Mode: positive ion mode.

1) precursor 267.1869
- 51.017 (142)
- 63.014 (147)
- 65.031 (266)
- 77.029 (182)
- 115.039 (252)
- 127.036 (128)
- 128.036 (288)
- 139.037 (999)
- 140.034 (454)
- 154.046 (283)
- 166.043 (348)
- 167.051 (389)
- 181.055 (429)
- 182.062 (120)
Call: Tentative composition C18H23N2+. This scan alone may not settle the call. Some main peaks are unassigned, so the spectrum may be mixed. Eluted at 1.7 min.

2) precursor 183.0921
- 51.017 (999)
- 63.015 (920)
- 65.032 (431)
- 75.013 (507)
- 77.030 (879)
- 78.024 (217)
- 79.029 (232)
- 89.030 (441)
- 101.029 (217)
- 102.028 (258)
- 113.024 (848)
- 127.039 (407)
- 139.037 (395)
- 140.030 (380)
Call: Ion formula C12H11N2+; adduct and structure open. This scan alone may not settle the call. Some main peaks are unassigned, so the spectrum may be mixed. Eluted at 1.7 min.

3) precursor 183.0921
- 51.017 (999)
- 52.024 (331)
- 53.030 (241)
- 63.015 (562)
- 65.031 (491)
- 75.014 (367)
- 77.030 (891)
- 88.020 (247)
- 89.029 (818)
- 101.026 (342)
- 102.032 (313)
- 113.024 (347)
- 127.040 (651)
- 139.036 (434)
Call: Ion formula C12H11N2+; adduct and structure open. This scan alone may not settle the call. Some main peaks are unassigned, so the spectrum may be mixed. Eluted at 1.7 min.

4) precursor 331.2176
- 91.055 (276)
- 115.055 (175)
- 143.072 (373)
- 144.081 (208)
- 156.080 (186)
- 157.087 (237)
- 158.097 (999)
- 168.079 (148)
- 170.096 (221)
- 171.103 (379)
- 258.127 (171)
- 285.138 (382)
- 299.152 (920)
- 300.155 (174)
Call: [M]+ of C23H27N2; best candidate, uncertain: CN1C(=CC2=[N+](C)c3ccccc3C2(C)C)C(C)(C)c2ccccc21. (p = 0.59). Eluted at 1.7 min.
Annotated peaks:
91.055 = C7H7+
115.055 = C9H7+
144.081 = C10H10N+
156.080 = C11H10N+
158.097 = C11H12N+
168.079 = C12H10N+
170.096 = C12H12N+
258.127 = C19H16N+ loss of C4H11N
Possible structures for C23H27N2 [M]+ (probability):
0.59 CN1C(=CC2=[N+](C)c3ccccc3C2(C)C)C(C)(C)c2ccccc21
0.41 something else

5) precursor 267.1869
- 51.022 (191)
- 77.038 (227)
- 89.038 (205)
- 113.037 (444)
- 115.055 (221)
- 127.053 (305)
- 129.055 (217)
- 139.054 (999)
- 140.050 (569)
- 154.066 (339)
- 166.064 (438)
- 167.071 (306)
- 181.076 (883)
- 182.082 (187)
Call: Probably not a sample metabolite as such: calcium adduct ion, CaC14H29NO+. (p = 0.55). Eluted at 1.7 min.

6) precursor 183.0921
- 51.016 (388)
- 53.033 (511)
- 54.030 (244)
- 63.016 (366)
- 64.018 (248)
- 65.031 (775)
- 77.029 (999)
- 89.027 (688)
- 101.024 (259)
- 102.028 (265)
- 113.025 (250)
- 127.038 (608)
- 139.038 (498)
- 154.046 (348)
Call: By mass alone: 64.018 C4H2N+. No confident formula. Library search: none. Eluted at 1.7 min.

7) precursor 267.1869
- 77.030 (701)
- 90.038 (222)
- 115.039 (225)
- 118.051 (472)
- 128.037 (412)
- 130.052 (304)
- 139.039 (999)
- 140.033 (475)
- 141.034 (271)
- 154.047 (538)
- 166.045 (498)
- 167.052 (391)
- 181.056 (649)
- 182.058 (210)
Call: Tentative composition C18H23N2+. This scan alone may not settle the call. Some main peaks are unassigned, so the spectrum may be mixed. Eluted at 1.7 min.

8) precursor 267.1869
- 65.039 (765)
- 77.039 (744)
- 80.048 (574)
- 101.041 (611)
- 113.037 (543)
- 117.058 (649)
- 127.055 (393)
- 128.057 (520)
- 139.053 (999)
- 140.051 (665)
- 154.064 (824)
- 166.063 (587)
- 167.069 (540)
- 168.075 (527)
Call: Ion formula C18H23N2+; adduct and structure open. This scan alone may not settle the call. (p = 0.93). Eluted at 1.7 min.
Annotated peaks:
65.039 = C5H5+
77.039 = C6H5+
80.048 = C5H6N+
113.037 = C9H5+
127.055 = C10H7+
139.053 = C11H7+
154.064 = C11H8N+
166.063 = C12H8N+

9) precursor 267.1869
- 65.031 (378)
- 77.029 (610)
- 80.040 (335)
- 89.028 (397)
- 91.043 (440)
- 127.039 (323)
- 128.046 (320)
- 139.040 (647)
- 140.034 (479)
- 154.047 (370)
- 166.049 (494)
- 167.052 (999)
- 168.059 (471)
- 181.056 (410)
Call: Tentative composition C18H23N2+. This scan alone may not settle the call. Some main peaks are unassigned, so the spectrum may be mixed. Eluted at 1.8 min.

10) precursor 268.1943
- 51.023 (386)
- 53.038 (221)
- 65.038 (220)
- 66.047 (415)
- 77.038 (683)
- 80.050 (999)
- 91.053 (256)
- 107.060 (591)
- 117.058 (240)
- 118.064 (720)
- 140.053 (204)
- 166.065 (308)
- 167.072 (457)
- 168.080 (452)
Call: By mass alone: 51.023 C4H3+. No confident formula. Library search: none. Eluted at 1.8 min.

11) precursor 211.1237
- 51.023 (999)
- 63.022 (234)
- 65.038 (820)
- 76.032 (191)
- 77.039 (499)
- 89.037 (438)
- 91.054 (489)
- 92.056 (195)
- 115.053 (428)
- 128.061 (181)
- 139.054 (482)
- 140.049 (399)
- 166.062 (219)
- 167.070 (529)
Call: Likely formula C14H14N2 ([M+H]+, ion C14H15N2+). (p = 0.88). Eluted at 1.8 min.
Annotated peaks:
51.023 = C4H3+
63.022 = C5H3+
65.038 = C5H5+
77.039 = C6H5+
89.037 = C7H5+
91.054 = C7H7+
115.053 = C9H7+ loss of C5H8N2
139.054 = C11H7+ loss of C3H8N2
140.049 = C10H6N+ loss of C4H9N
Possible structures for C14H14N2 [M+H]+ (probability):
0.07 N,N-diphenylaziridin-1-amine, c1ccc(N(c2ccccc2)N2CC2)cc1
0.05 2-ethenyl-1,1-diphenylhydrazine, C=CNN(c1ccccc1)c1ccccc1
0.88 something else

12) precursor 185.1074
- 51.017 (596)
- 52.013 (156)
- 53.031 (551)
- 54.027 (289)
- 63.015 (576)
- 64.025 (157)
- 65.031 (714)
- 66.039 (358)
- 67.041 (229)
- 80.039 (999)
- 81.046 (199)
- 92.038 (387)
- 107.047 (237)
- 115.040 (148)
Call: Ion formula C12H13N2+; adduct and structure open. This scan alone may not settle the call. Some main peaks are unassigned, so the spectrum may be mixed. Eluted at 1.8 min.

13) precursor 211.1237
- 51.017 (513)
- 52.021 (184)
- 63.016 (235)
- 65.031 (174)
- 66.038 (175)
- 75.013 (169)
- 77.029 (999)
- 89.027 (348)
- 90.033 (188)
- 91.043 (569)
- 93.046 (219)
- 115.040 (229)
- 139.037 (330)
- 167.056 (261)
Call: Ion formula C14H15N2+; adduct and structure open. This scan alone may not settle the call. Some main peaks are unassigned, so the spectrum may be mixed. Eluted at 1.8 min.

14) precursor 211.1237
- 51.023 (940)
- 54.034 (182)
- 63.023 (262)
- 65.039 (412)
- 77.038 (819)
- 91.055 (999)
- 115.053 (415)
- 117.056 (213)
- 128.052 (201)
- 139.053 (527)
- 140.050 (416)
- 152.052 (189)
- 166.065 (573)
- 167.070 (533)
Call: Likely formula C14H14N2 ([M+H]+, ion C14H15N2+). (p = 0.88). Eluted at 1.8 min.
Annotated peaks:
51.023 = C4H3+
54.034 = C3H4N+
63.023 = C5H3+
65.039 = C5H5+
77.038 = C6H5+
91.055 = C7H7+
115.053 = C9H7+ loss of C5H8N2
139.053 = C11H7+ loss of C3H8N2
140.050 = C10H6N+ loss of C4H9N
166.065 = C12H8N+ loss of C2H7N
Possible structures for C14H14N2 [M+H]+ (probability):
0.07 N,N-diphenylaziridin-1-amine, c1ccc(N(c2ccccc2)N2CC2)cc1
0.05 2-ethenyl-1,1-diphenylhydrazine, C=CNN(c1ccccc1)c1ccccc1
0.88 something else

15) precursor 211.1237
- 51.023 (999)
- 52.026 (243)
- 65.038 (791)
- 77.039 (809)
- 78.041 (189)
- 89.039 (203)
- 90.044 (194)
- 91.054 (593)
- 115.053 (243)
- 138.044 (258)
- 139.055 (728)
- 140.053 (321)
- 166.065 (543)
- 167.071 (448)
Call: Likely formula C14H14N2 ([M+H]+, ion C14H15N2+). (p = 0.88). Eluted at 1.8 min.
Annotated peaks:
51.023 = C4H3+
65.038 = C5H5+
77.039 = C6H5+
89.039 = C7H5+
91.054 = C7H7+
115.053 = C9H7+ loss of C5H8N2
139.055 = C11H7+ loss of C3H8N2
166.065 = C12H8N+ loss of C2H7N
Possible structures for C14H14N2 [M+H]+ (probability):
0.07 N,N-diphenylaziridin-1-amine, c1ccc(N(c2ccccc2)N2CC2)cc1
0.05 2-ethenyl-1,1-diphenylhydrazine, C=CNN(c1ccccc1)c1ccccc1
0.88 something else

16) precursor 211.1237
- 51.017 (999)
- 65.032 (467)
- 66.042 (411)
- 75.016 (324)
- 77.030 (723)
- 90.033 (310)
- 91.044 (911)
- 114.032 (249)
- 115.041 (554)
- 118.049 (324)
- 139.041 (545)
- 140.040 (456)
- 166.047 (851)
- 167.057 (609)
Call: Tentative composition C14H15N2+. This scan alone may not settle the call. Some main peaks are unassigned, so the spectrum may be mixed. Eluted at 1.8 min.

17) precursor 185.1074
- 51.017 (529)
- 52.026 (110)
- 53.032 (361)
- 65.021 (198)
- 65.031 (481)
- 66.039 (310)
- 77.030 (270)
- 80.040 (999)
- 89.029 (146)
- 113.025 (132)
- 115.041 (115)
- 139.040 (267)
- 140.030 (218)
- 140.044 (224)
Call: Ion formula C12H13N2+; adduct and structure open. This scan alone may not settle the call. Some main peaks are unassigned, so the spectrum may be mixed. Eluted at 1.8 min.

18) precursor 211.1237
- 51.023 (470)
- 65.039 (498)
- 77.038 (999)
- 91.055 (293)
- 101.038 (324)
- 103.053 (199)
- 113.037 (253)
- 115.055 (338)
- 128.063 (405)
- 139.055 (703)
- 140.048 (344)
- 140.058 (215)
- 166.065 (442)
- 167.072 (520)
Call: Likely formula C14H14N2 ([M+H]+, ion C14H15N2+). (p = 0.86). Eluted at 1.8 min.
Annotated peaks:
51.023 = C4H3+
65.039 = C5H5+
77.038 = C6H5+
91.055 = C7H7+
101.038 = C8H5+
103.053 = C8H7+
113.037 = C9H5+ loss of C5H10N2
115.055 = C9H7+ loss of C5H8N2
139.055 = C11H7+ loss of C3H8N2
140.048 = C10H6N+ loss of C4H9N
166.065 = C12H8N+ loss of C2H7N
Possible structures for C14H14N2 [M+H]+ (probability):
0.07 N,N-diphenylaziridin-1-amine, c1ccc(N(c2ccccc2)N2CC2)cc1
0.05 2-ethenyl-1,1-diphenylhydrazine, C=CNN(c1ccccc1)c1ccccc1
0.88 something else

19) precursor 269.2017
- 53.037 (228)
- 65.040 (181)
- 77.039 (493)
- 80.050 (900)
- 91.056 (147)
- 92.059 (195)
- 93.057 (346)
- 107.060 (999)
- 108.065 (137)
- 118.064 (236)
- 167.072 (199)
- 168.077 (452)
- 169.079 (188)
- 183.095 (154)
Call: Likely 6PPD, CC(C)CC(C)Nc1ccc(Nc2ccccc2)cc1 (C18H24N2, [M+H]+). Class: Organonitrogen compounds. (p = 0.85). Eluted at 1.8 min.
Annotated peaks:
53.037 = C4H5+
65.040 = C5H5+
77.039 = C6H5+ phenyl
80.050 = C5H6N+
107.060 = C6H7N2+
118.064 = C8H8N+
Possible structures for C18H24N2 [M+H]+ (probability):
0.85 6PPD, CC(C)CC(C)Nc1ccc(Nc2ccccc2)cc1
0.04 4-N-hexan-2-yl-1-N-phenylbenzene-1,4-diamine, CCCCC(C)Nc1ccc(Nc2ccccc2)cc1
0.11 something else

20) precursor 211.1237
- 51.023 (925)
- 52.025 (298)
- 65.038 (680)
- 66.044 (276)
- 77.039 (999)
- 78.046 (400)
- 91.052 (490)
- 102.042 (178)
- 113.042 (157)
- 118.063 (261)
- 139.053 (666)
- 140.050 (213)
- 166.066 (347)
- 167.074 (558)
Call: Likely formula C14H14N2 ([M+H]+, ion C14H15N2+). (p = 0.88). Eluted at 1.8 min.
Annotated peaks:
51.023 = C4H3+
65.038 = C5H5+
77.039 = C6H5+
139.053 = C11H7+ loss of C3H8N2
140.050 = C10H6N+ loss of C4H9N
166.066 = C12H8N+ loss of C2H7N
Possible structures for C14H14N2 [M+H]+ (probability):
0.07 N,N-diphenylaziridin-1-amine, c1ccc(N(c2ccccc2)N2CC2)cc1
0.05 2-ethenyl-1,1-diphenylhydrazine, C=CNN(c1ccccc1)c1ccccc1
0.88 something else

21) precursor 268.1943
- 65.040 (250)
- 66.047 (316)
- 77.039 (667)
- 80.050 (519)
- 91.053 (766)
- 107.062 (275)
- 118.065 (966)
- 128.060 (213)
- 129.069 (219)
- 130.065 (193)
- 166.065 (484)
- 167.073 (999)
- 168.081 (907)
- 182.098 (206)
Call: By mass alone: 80.050 C5H6N+, 65.040 C5H5+. No confident formula. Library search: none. Eluted at 1.9 min.

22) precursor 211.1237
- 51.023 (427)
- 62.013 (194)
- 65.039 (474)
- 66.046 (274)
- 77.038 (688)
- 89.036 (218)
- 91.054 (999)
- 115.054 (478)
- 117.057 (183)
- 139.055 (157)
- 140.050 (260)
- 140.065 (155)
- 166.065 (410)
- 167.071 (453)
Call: Likely formula C14H14N2 ([M+H]+, ion C14H15N2+). (p = 0.87). Eluted at 1.9 min.
Annotated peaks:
51.023 = C4H3+
65.039 = C5H5+
77.038 = C6H5+
91.054 = C7H7+
115.054 = C9H7+ loss of C5H8N2
139.055 = C11H7+ loss of C3H8N2
140.050 = C10H6N+ loss of C4H9N
166.065 = C12H8N+ loss of C2H7N
Possible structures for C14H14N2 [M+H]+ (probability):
0.07 N,N-diphenylaziridin-1-amine, c1ccc(N(c2ccccc2)N2CC2)cc1
0.05 2-ethenyl-1,1-diphenylhydrazine, C=CNN(c1ccccc1)c1ccccc1
0.88 something else

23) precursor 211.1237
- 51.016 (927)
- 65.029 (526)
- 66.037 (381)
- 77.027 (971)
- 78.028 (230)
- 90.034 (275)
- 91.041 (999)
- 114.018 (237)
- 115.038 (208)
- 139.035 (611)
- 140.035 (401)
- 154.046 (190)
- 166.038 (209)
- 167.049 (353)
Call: Ion formula C14H15N2+; adduct and structure open. This scan alone may not settle the call. Some main peaks are unassigned, so the spectrum may be mixed. Eluted at 1.9 min.

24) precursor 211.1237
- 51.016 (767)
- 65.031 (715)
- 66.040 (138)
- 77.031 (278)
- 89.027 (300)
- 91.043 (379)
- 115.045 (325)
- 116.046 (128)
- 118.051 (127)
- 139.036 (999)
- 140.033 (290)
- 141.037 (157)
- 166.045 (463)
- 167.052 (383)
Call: Ion formula C14H15N2+; adduct and structure open. This scan alone may not settle the call. Some main peaks are unassigned, so the spectrum may be mixed. Eluted at 1.9 min.

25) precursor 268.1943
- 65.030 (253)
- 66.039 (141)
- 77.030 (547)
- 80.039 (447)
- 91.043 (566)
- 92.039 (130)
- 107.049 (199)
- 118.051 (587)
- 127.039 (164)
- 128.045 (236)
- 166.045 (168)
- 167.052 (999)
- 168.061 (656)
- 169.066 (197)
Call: No confident formula. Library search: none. Eluted at 1.9 min.

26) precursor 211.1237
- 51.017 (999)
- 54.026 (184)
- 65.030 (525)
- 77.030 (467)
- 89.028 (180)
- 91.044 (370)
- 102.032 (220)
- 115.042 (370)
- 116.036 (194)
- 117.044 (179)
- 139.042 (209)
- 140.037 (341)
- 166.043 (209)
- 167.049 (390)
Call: Ion formula C14H15N2+; adduct and structure open. This scan alone may not settle the call. Some main peaks are unassigned, so the spectrum may be mixed. Eluted at 1.9 min.

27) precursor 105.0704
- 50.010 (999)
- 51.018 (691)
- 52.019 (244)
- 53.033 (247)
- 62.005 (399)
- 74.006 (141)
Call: Ion formula C8H9+; adduct and structure open. Some main peaks are unassigned, so the spectrum may be mixed. Eluted at 1.9 min.

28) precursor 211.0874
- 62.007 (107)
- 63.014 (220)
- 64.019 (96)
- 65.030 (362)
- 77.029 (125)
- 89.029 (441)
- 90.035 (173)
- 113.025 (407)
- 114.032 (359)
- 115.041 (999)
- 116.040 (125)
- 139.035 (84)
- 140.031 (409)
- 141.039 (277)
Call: Tentative composition C13H11N2O+. This scan alone may not settle the call. Some main peaks are unassigned, so the spectrum may be mixed. Eluted at 1.9 min.

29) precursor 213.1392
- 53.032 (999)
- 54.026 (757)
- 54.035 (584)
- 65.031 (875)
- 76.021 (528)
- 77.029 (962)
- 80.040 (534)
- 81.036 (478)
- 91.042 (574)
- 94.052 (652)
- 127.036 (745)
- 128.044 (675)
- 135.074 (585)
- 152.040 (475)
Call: By mass alone: 54.035 C3H4N+. No confident formula. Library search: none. Eluted at 1.9 min.

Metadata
Sample origin: Antarctic bacteria
Mass spectrometer: Agilent QTOF
Treatment: lipopolysaccharide (LPS)
Medium: YES
Title: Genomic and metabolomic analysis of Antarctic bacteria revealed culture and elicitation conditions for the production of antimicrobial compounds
Tags: Metabolome, Antarctic, Bacteria
Accession: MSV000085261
